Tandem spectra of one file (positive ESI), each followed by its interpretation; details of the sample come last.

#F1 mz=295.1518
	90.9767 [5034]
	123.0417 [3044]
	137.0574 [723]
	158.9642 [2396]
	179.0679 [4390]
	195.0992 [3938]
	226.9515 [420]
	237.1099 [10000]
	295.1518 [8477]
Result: Best ion formula, uncertain: C14H24NaO5+. It comes off at 11.7 min.
Annotated peaks: 123.0417 = C5H8NaO2+ | 137.0574 = C6H10NaO2+ | 179.0679 = C8H12NaO3+ | 195.0992 = C9H16NaO3+ | 237.1099 = C11H18NaO4+ (C3H6O lost) | 295.1518 = precursor

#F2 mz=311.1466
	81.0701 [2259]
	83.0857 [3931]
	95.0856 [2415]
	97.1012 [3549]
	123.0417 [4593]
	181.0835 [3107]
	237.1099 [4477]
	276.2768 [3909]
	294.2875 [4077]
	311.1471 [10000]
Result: Ion C14H24NaO6+, likely [M+Na]+ of C14H24O6; structure open. This scan alone may not settle the call. It comes off at 11.7 min.
Annotated peaks: 81.0701 = C6H9+ | 83.0857 = C6H11+ | 95.0856 = C7H11+ | 97.1012 = C7H13+ | 123.0417 = C5H8NaO2+ | 181.0835 = C8H14NaO3+ | 237.1099 = C11H18NaO4+ (C3H6O2 lost) | 311.1471 = precursor

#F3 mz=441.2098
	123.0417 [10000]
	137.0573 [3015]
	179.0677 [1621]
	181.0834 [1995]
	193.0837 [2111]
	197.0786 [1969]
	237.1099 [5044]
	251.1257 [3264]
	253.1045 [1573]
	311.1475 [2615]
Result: Ion C20H34NaO9+, likely [M+Na]+ of C20H34O9; structure open. It comes off at 11.7 min.
Annotated peaks: 123.0417 = C5H8NaO2+ | 137.0573 = C6H10NaO2+ | 179.0677 = C8H12NaO3+ | 181.0834 = C8H14NaO3+ | 193.0837 = C9H14NaO3+ | 197.0786 = C8H14NaO4+ | 237.1099 = C11H18NaO4+ | 251.1257 = C12H20NaO4+ | 253.1045 = C11H18NaO5+ | 311.1475 = C14H24NaO6+

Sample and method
Source given for the study: environmental samples
Acquired on: Q Exactive
Run details: material: seawater dissolved organic matter extract; extract: PPL solid-phase extraction, methanol eluate; setting: dark incubation experiment; time: initial
Data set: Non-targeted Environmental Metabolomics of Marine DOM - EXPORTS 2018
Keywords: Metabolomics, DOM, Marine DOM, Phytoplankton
